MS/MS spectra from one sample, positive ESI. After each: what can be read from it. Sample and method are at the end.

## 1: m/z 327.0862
- 263.071|1.000 C17H11O3+ (CH2O2 + H2O lost)
- 253.085|0.209 C16H13O3+ (C2H2O3 lost)
- 264.073|0.208
- 235.076|0.160 C16H11O2+ (C2H4O4 lost)
- 281.080|0.136 C17H13O4+ (CH2O2 lost)
- 279.066|0.099 C17H11O4+ (CH4O2 lost)
- 207.081|0.097 C15H11O+
- 309.072|0.090
- 219.080|0.086 C16H11O+
- 270.167|0.078
- 211.077|0.076
- 265.079|0.070
- 237.091|0.060 C16H13O2+ (C2H2O4 lost)
- 171.045|0.058 C11H7O2+
- 225.058|0.058
- 107.046|0.058
- 123.047|0.055
- 213.097|0.055
- 158.062|0.052
- 325.146|0.052
- 248.084|0.050
- 220.078|0.049
- 189.072|0.047
- 203.072|0.046
- 222.065|0.046
- 223.068|0.045
- 139.003|0.044
- 247.073|0.044
- 325.171|0.044
- 239.070|0.043 C15H11O3+ (C3H4O3 lost)
- 213.050|0.043
- 264.167|0.043
- 282.044|0.041
- 225.091|0.041 C15H13O2+
- 229.058|0.041
- 204.068|0.040
Which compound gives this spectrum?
Ion C18H15O6+, likely [M+H]+ of C18H14O6; structure open. tR 3.0 min.

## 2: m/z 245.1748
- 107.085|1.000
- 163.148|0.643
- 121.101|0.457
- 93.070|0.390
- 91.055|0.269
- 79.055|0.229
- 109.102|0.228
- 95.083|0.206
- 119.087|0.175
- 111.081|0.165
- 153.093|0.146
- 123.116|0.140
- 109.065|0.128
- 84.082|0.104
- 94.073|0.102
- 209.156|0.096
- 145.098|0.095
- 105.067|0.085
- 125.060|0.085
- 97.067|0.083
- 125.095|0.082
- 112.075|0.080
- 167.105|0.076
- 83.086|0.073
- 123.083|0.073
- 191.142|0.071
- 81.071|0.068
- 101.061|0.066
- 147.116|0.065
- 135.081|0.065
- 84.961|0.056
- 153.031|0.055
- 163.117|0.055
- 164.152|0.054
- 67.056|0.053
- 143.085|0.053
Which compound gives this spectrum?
By mass alone: 123.116 C9H15+, 111.081 C7H11O+. tR 3.3 min.

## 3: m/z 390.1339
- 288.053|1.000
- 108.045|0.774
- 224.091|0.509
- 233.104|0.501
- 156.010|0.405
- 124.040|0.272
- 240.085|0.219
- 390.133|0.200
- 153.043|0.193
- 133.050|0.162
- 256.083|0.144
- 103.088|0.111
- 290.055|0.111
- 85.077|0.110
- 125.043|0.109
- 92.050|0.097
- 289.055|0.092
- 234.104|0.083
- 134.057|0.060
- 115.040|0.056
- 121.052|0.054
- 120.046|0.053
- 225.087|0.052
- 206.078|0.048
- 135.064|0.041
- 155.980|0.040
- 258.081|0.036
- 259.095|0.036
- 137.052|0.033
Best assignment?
By mass alone: 124.040 C6H6NO2+, 108.045 C6H6NO+. tR 0.6 min.

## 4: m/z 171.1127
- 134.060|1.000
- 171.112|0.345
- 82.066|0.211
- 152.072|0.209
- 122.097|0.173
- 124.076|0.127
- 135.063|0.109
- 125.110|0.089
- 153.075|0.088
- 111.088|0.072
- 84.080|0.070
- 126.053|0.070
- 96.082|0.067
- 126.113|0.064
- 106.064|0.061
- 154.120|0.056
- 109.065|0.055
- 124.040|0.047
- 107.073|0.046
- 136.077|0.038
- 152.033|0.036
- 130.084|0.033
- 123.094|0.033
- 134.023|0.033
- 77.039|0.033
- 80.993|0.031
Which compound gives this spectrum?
Composition C8H15N2O2+; not identified further. This scan alone may not settle the call. Some main peaks are unassigned, so the spectrum may be mixed. tR 0.4 min.

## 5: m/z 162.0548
- 144.045|1.000 C9H6NO+ (H2O lost)
- 162.055|0.461 C9H8NO2+ precursor
- 116.049|0.172 C8H6N+ (CH2O2 lost)
- 145.048|0.114
- 117.054|0.114
- 144.081|0.092
- 89.040|0.071
- 74.953|0.045
Identity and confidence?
Ion C9H8NO2+, likely [M+H]+ of C9H7NO2; structure open. This scan alone may not settle the call. tR 1.4 min.
Candidates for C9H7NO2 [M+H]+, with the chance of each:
  2,8-Quinolinediol, O=c1ccc2cccc(O)c2[nH]1: 0.07
  quinoline-2,6-diol, Oc1ccc2nc(O)ccc2c1: 0.07
  2,4-Quinolinediol, Oc1cc(O)c2ccccc2n1: 0.05
  1,5-isoquinolinediol, O=c1[nH]ccc2c(O)cccc12: 0.05
  7-hydroxy-1H-quinolin-2-one, O=c1ccc2ccc(O)cc2[nH]1: 0.03
  none of these: 0.73

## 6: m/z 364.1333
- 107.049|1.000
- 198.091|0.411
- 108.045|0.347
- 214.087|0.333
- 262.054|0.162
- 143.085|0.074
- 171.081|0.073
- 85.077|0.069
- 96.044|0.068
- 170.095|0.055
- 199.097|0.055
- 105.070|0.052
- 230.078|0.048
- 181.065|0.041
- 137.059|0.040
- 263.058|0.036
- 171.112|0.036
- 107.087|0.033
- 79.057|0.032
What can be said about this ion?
Ranked ion formulas (unconfirmed): C17H22N3O4S+ (78% of fragment height). By mass alone: 143.085 C11H11+, 108.045 C6H6NO+, 107.049 C7H7O+, 105.070 C8H9+, 96.044 C5H6NO+. tR 3.8 min.

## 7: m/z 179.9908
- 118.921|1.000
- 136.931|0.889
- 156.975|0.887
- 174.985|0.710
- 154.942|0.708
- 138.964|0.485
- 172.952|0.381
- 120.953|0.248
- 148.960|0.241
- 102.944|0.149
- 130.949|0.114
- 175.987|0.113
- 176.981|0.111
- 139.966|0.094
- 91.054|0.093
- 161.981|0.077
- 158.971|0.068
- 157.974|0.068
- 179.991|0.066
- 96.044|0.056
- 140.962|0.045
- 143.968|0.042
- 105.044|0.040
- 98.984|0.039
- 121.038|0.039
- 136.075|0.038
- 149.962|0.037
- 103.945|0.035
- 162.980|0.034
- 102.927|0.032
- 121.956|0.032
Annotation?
Likely inorganic or metal-containing ion. tR 0.3 min.

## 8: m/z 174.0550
- 128.050|1.000 C9H6N+ (CH2O2 lost)
- 146.061|0.514 C9H8NO+ (CO lost)
- 129.053|0.155
- 147.062|0.118
- 84.960|0.109
- 99.003|0.087
- 90.901|0.078
- 122.017|0.063
- 134.942|0.040
- 114.090|0.039
Best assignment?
Ion C10H8NO2+, likely [M+H]+ of C10H7NO2; structure open. This scan alone may not settle the call. tR 1.4 min.
Candidates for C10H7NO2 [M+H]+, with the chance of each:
  2-quinolinecarboxylic acid, O=C(O)c1ccc2ccccc2n1: 0.42
  none of these: 0.58

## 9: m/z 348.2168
- 348.217|1.000 C20H30NO4+ precursor
- 230.154|0.906 C15H20NO+
- 248.166|0.196
- 231.156|0.146
- 101.060|0.086 C5H9O2+
- 202.159|0.084 C14H20N+
- 118.065|0.072 C8H8N+
- 267.098|0.050
- 249.171|0.043
- 83.048|0.039 C5H7O+
- 295.098|0.036
- 225.093|0.032
- 218.114|0.032
Annotation?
Composition C20H30NO4+; not identified further. This scan alone may not settle the call. tR 3.8 min.

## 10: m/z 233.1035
- 233.103|1.000 C11H13N4O2+ precursor
- 123.044|0.687
- 123.067|0.221 C5H7N4+
- 216.077|0.114 C11H10N3O2+ (NH3 lost)
- 146.068|0.113
- 174.057|0.101
- 191.083|0.083
- 136.931|0.078
- 147.045|0.067
- 111.067|0.065 C4H7N4+
- 154.942|0.055
- 118.921|0.051
- 124.047|0.043
- 147.078|0.039
- 172.953|0.035
- 81.046|0.033 C4H5N2+
- 164.071|0.032 C9H10NO2+ (C2H3N3 lost)
- 188.083|0.030
- 170.072|0.028 C10H8N3+ (CH5NO2 lost)
- 149.080|0.027
- 190.962|0.026
- 160.088|0.026
- 163.099|0.022
- 119.049|0.022
- 198.066|0.021
Annotation?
Tentative composition C11H13N4O2+. The call may need more than this one scan. tR 0.3 min.
Candidates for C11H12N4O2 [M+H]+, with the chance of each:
  5-[(2,4-diaminopyrimidin-5-yl)methyl]benzene-1,3-diol, Nc1ncc(Cc2cc(O)cc(O)c2)c(N)n1: 0.29
  4-[(2,4-diaminopyrimidin-5-yl)methyl]benzene-1,2-diol, Nc1ncc(Cc2ccc(O)c(O)c2)c(N)n1: 0.06
  none of these: 0.65

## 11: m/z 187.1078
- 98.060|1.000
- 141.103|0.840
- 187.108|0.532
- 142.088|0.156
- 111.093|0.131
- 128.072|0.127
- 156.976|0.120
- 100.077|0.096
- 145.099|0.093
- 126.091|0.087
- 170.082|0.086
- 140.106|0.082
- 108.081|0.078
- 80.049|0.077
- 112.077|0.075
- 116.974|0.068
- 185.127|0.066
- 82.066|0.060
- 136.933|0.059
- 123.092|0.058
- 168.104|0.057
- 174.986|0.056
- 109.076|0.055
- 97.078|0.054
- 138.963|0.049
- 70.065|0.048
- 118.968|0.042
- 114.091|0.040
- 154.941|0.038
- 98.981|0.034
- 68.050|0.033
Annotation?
Ranked ion formulas (unconfirmed): C8H15N2O3+ (38% of fragment height). If right, neutral C8H14N2O3, [M+H]+. Assuming C8H15N2O3+: fragment formulas: 170.082 C8H12NO3+, 141.103 C7H13N2O+, 128.072 C6H10NO2+, 126.091 C7H12NO+, 123.092 C7H11N2+, 112.077 C6H10NO+, 111.093 C6H11N2+, 109.076 C6H9N2+, 108.081 C7H10N+, 98.060 C5H8NO+, 80.049 C5H6N+, 70.065 C4H8N+. Mass differences fit CH2O2 to 141.103. tR 0.3 min.

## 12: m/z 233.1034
- 233.103|1.000 C11H13N4O2+ precursor
- 123.044|0.725
- 136.931|0.191
- 123.067|0.172 C5H7N4+
- 118.920|0.111
- 216.075|0.108
- 147.044|0.098 C9H7O2+ (C2H6N4 lost)
- 146.069|0.092
- 137.046|0.091 C5H5N4O+ (C6H8O lost)
- 154.941|0.081
- 172.953|0.079
- 191.083|0.070 C10H11N2O2+ (CH2N2 lost)
- 174.059|0.064
- 124.073|0.063
- 190.964|0.055
- 111.065|0.054
- 188.924|0.054
- 168.066|0.054
- 170.914|0.054
- 164.070|0.053 C9H10NO2+ (C2H3N3 lost)
- 124.047|0.050
- 188.087|0.047
- 98.978|0.043
- 128.069|0.035
- 147.076|0.035
- 211.942|0.035
- 119.052|0.033
- 186.076|0.033
- 163.096|0.028
- 198.074|0.028
- 118.064|0.027
- 142.084|0.027
- 86.062|0.026
- 96.047|0.025
- 170.074|0.025
- 121.066|0.024
Annotation?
Tentative composition C11H13N4O2+. The call may need more than this one scan. tR 0.3 min.
Candidates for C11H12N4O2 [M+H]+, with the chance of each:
  5-[(2,4-diaminopyrimidin-5-yl)methyl]benzene-1,3-diol, Nc1ncc(Cc2cc(O)cc(O)c2)c(N)n1: 0.33
  4-[(2,4-diaminopyrimidin-5-yl)methyl]benzene-1,2-diol, Nc1ncc(Cc2ccc(O)c(O)c2)c(N)n1: 0.07
  none of these: 0.60

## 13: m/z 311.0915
- 247.076|1.000 C17H11O2+ (CH2O2 + H2O lost)
- 265.086|0.213 C17H13O3+ (CH2O2 lost)
- 248.079|0.168
- 237.090|0.115
- 107.049|0.090 C7H7O+
- 123.045|0.088
- 219.081|0.079 C16H11O+ (C2H4O4 lost)
- 293.082|0.075 C18H13O4+ (H2O lost)
- 121.027|0.074
- 145.064|0.069 C10H9O+
- 147.044|0.051 C9H7O2+
- 221.095|0.040
- 249.083|0.040
- 276.080|0.039
- 254.177|0.037
- 275.069|0.037
- 220.081|0.034
- 235.074|0.034
- 238.096|0.031
What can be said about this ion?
Ion C18H15O5+, likely [M+H]+ of C18H14O5; structure open. tR 3.5 min.

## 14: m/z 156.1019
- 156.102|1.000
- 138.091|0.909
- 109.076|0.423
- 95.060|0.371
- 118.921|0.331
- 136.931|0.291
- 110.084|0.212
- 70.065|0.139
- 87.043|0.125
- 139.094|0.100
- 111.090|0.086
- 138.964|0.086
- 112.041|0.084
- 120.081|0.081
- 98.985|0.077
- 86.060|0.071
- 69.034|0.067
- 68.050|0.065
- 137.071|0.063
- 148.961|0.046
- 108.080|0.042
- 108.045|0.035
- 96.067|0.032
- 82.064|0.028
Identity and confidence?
Ion C8H14NO2+, likely [M+H]+ of C8H13NO2; structure open. tR 0.3 min.

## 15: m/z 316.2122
- 102.091|1.000 C5H12NO+
- 123.116|0.443
- 115.039|0.206 C5H7O3+
- 84.080|0.178 C5H10N+
- 316.210|0.126 C16H30NO5+ precursor
- 149.061|0.104
- 128.106|0.076 C7H14NO+
- 189.041|0.075
- 81.072|0.071
- 148.075|0.067 C9H10NO+
- 124.121|0.061
- 123.072|0.058
- 112.075|0.057 C6H10NO+
- 150.063|0.057
- 211.079|0.057
- 299.096|0.056
- 123.046|0.052
Best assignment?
Ion C16H30NO5+, likely [M+H]+ of C16H29NO5; structure open. This scan alone may not settle the call. tR 2.6 min.
Candidates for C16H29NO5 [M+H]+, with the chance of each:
  COC(=O)CCC(=O)OCCN1C(C)(C)CC(O)CC1(C)C: 0.17
  COC(=O)CCC(=O)OC1CC(C)(C)N(CCO)C(C)(C)C1 (in silico): 0.04
  none of these: 0.79

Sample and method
Source: Ceratotherium simum simum
Mass spectrometer: maXis
Study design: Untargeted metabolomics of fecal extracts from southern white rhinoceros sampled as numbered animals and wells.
Extract: methanol
Method: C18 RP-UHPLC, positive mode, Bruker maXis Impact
Material: feces
Data set: SD Zoo - TheWilds - Maxis
